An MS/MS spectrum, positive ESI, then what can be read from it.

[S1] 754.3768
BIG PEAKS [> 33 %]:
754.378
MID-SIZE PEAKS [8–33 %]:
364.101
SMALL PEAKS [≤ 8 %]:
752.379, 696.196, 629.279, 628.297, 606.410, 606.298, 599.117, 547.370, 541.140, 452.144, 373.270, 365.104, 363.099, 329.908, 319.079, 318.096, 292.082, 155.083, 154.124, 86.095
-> Best ion formula, uncertain: C39H57NNaO12+. Another ion of the same compound would help confirm this. Retention 335 s.
Peak formulas, by exact mass: 754.378 = C39H57NNaO12+ (precursor); 541.140 = C25H26NaO12+; 373.270 = C22H38NaO3+; 154.124 = C9H16NO+; 86.095 = C5H12N+

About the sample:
Instrument: maXis
Run type: standard
Method: maXis Q-ToF LC-MS/MS
Material: synthetic conjugated bile acid mixture (bile acids CA, CDCA, DCA, HDCA, UDCA, muricholic acids with amino acids)
Data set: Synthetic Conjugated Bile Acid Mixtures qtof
Keywords: bile acids, synthesis, standards
Repository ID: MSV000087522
